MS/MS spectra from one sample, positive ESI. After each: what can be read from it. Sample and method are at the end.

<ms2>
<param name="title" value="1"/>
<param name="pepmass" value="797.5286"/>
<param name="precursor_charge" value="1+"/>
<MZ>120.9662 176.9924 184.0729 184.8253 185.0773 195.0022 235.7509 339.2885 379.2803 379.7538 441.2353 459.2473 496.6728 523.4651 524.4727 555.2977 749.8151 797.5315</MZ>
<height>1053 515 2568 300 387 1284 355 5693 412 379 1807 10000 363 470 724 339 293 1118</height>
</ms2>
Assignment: Likely formula C42H79O10P ([M+Na]+, ion C42H79NaO10P+). Class: Glycerophospholipids. RT = 5026 s.
Annotated peaks: 797.5315 C42H79NaO10P+ precursor; 459.2473 C21H41NaO7P+; 441.2353 C21H39NaO6P+; 379.2803 C21H40NaO4+; 339.2885 C21H39O3+; 195.0022 C3H9NaO6P+; 184.0729 C9H12O4+•; 176.9924 C3H7NaO5P+

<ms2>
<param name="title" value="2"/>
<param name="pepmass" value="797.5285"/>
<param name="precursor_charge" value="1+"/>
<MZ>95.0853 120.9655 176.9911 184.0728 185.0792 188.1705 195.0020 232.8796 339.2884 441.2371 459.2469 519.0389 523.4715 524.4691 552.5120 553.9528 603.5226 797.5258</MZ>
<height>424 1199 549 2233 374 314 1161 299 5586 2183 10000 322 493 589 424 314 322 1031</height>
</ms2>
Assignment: Likely formula C42H79O10P ([M+Na]+, ion C42H79NaO10P+). Class: Glycerophospholipids. RT = 4962 s.
Annotated peaks: 797.5258 C42H79NaO10P+ precursor; 459.2469 C21H41NaO7P+; 441.2371 C21H39NaO6P+; 339.2884 C21H39O3+; 195.0020 C3H9NaO6P+; 184.0728 C9H12O4+•; 95.0853 C7H11+

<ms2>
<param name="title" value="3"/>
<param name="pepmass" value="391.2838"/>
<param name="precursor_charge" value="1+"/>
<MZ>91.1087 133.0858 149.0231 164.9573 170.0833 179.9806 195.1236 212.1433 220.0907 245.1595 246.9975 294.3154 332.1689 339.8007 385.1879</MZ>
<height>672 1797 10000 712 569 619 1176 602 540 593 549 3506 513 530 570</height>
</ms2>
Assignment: Likely formula C24H38O4 ([M+H]+, ion C24H39O4+). Class: Benzene and substituted derivatives. RT = 4935 s.
Annotated peaks: 149.0231 C8H5O3+
Candidates for C24H38O4 [M+H]+, with the chance of each: 0.04 Dioctyl Phthalate, CCCCCCCCOC(=O)c1ccccc1C(=O)OCCCCCCCC; 0.03 Di-n-2-propylpentylphthalate, CCCC(CCC)COC(=O)c1ccccc1C(=O)OCC(CCC)CCC; 0.03 Diisooctyl phthalate, CC(C)CCCCCOC(=O)c1ccccc1C(=O)OCCCCCC(C)C; 0.90 not listed

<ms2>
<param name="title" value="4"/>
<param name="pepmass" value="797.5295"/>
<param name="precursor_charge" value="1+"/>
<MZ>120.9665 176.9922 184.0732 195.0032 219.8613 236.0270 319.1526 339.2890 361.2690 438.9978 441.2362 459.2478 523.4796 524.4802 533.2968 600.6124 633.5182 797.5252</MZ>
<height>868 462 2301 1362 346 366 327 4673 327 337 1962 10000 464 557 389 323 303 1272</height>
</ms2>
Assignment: Likely formula C42H79O10P ([M+Na]+, ion C42H79NaO10P+). Class: Glycerophospholipids. RT = 5091 s.
Annotated peaks: 797.5252 C42H79NaO10P+ precursor; 459.2478 C21H41NaO7P+; 441.2362 C21H39NaO6P+; 339.2890 C21H39O3+; 195.0032 C3H9NaO6P+; 184.0732 C9H12O4+•; 176.9922 C3H7NaO5P+

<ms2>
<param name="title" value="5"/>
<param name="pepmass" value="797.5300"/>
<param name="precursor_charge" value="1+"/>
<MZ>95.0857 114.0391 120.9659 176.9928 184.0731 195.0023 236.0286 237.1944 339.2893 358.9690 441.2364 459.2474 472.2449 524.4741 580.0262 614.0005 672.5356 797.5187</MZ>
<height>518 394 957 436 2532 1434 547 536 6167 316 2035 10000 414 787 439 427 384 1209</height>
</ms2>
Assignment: Likely formula C42H79O10P ([M+Na]+, ion C42H79NaO10P+). Class: Glycerophospholipids. RT = 5195 s.
Annotated peaks: 459.2474 C21H41NaO7P+; 441.2364 C21H39NaO6P+; 339.2893 C21H39O3+; 195.0023 C3H9NaO6P+; 184.0731 C9H12O4+•; 176.9928 C3H7NaO5P+; 95.0857 C7H11+

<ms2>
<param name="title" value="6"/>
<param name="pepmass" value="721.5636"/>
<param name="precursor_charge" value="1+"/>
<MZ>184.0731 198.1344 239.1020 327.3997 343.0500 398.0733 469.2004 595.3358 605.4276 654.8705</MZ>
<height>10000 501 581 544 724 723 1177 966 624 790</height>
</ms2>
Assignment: Probably SM 37:4;O2, C42H79N2O6P, as [M+H-H2O]+. RT = 4997 s.
Annotated peaks: 184.0731 C5H15NO4P+

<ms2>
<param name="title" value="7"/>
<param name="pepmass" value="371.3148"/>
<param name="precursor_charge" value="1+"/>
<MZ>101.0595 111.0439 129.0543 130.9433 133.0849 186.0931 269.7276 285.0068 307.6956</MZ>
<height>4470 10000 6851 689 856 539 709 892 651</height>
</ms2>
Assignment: [M+H]+ of C22H42O4; best candidate, uncertain: Di(2-ethylhexyl) adipate, CCCCC(CC)COC(=O)CCCCC(=O)OCC(CC)CCCC. Class: Fatty Acyls. RT = 4947 s.
Annotated peaks: 129.0543 C6H9O3+; 111.0439 C6H7O2+; 101.0595 C5H9O2+
Candidates for C22H42O4 [M+H]+, with the chance of each: 0.55 Di(2-ethylhexyl) adipate, CCCCC(CC)COC(=O)CCCCC(=O)OCC(CC)CCCC; 0.10 Dioctyl adipate, CCCCCCCCOC(=O)CCCCC(=O)OCCCCCCCC; 0.35 not listed

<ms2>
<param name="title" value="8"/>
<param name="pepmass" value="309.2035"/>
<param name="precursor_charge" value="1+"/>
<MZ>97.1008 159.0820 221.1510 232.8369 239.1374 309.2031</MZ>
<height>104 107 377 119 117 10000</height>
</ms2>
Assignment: Likely formula C16H30O4 ([M+Na]+, ion C16H30NaO4+). RT = 5058 s.
Annotated peaks: 309.2031 C16H30NaO4+ precursor; 221.1510 C12H22NaO2+ (loss of C4H8O2); 97.1008 C7H13+
Candidates for C16H30O4 [M+Na]+, with the chance of each: 0.30 2,2,4-Trimethyl-1,3-pentadienol diisobutyrate, CC(C)C(=O)OCC(C)(C)C(OC(=O)C(C)C)C(C)C; 0.04 2,4,4-trimethylpentane-1,3-diyl bis(2-methylpropanoate), CC(C)C(=O)OCC(C)C(OC(=O)C(C)C)C(C)(C)C; 0.66 not listed

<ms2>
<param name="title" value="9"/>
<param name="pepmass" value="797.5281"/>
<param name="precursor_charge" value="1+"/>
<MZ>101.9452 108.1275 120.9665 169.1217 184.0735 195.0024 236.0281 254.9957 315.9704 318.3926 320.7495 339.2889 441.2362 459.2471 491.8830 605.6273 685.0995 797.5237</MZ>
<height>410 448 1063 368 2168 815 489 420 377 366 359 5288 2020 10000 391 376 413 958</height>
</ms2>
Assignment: Likely formula C42H79O10P ([M+Na]+, ion C42H79NaO10P+). Class: Glycerophospholipids. RT = 5326 s.
Annotated peaks: 797.5237 C42H79NaO10P+ precursor; 459.2471 C21H41NaO7P+; 441.2362 C21H39NaO6P+; 339.2889 C21H39O3+; 195.0024 C3H9NaO6P+; 184.0735 C9H12O4+•

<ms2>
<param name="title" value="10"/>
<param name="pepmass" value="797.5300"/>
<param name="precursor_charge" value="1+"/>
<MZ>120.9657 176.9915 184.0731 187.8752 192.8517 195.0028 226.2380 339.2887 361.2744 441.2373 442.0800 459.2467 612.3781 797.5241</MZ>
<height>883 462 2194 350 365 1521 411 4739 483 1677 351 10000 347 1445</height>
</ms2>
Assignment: Best ion formula, uncertain: C42H79NaO10P+. RT = 5262 s.
Annotated peaks: 797.5241 C42H79NaO10P+ precursor; 459.2467 C21H41NaO7P+; 441.2373 C21H39NaO6P+; 361.2744 C23H37O3+; 339.2887 C21H39O3+; 195.0028 C3H9NaO6P+; 184.0731 C9H12O4+•; 176.9915 C3H7NaO5P+

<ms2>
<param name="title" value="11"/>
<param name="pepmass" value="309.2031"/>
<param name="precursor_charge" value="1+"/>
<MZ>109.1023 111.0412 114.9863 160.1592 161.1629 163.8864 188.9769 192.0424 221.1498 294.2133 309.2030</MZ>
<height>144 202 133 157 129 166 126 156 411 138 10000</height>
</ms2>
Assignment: Likely formula C16H30O4 ([M+Na]+, ion C16H30NaO4+). RT = 5345 s

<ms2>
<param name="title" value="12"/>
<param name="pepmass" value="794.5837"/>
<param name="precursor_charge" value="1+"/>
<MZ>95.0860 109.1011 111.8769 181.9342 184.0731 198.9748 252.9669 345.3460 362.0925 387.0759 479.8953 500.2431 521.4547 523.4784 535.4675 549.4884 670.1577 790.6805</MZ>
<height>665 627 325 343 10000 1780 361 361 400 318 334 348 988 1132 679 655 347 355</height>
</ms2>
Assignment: Small ions: 109.1011 C8H13+, 95.0860 C7H11+. No confident formula. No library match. RT = 4991 s

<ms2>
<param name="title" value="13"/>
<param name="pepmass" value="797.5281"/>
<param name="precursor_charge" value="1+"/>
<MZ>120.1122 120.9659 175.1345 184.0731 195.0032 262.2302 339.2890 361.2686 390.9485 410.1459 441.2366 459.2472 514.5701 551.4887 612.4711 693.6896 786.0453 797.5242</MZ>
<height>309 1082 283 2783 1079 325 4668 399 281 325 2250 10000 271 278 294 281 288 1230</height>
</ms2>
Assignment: Likely formula C42H79O10P ([M+Na]+, ion C42H79NaO10P+). Class: Glycerophospholipids. RT = 5398 s.
Annotated peaks: 797.5242 C42H79NaO10P+ precursor; 459.2472 C21H41NaO7P+; 441.2366 C21H39NaO6P+; 339.2890 C21H39O3+; 195.0032 C3H9NaO6P+; 184.0731 C9H12O4+•

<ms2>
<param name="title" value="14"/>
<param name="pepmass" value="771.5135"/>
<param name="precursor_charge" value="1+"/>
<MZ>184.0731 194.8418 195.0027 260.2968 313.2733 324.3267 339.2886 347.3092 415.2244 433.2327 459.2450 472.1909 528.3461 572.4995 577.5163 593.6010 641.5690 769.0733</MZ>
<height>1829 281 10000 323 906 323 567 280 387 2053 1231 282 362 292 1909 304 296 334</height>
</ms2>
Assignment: Best ion formula, uncertain: C40H77NaO10P+. RT = 5068 s.
Annotated peaks: 339.2886 C21H39O3+; 313.2733 C19H37O3+; 195.0027 C3H9NaO6P+; 184.0731 C9H12O4+•

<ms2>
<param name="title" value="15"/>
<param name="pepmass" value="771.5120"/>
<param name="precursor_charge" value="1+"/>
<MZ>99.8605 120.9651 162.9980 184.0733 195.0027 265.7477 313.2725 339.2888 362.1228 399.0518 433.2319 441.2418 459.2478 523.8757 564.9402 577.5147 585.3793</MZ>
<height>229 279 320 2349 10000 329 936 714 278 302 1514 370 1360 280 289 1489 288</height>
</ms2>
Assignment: Best ion formula, uncertain: C40H77NaO10P+. RT = 5132 s.
Annotated peaks: 577.5147 C35H70NaO4+; 459.2478 C21H41NaO7P+; 433.2319 C19H39NaO7P+; 339.2888 C21H39O3+; 313.2725 C19H37O3+; 195.0027 C3H9NaO6P+; 184.0733 C9H12O4+•

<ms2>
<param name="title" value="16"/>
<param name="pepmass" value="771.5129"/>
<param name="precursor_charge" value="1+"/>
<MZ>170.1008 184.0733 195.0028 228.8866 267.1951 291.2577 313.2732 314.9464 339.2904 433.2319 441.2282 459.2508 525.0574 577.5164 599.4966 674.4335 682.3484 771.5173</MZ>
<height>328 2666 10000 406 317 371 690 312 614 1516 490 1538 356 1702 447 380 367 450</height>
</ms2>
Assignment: Best ion formula, uncertain: C40H77NaO10P+. RT = 5252 s.
Annotated peaks: 771.5173 C40H77NaO10P+ precursor; 459.2508 C23H40O7P+; 433.2319 C19H39NaO7P+; 339.2904 C21H39O3+; 313.2732 C19H37O3+; 195.0028 C3H9NaO6P+; 184.0733 C9H12O4+•

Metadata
Organism: Homo sapiens
Instrument: LTQ Orbitrap Velos
Preparation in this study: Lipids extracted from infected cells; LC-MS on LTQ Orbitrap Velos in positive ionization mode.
Treatment: mock infection
Dose: MOI 5
Material: cells
Strain: 2B4
Method: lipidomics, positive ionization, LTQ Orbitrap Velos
Time: 12 h post-infection
Dataset: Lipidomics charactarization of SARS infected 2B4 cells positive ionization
Keywords: proteomics
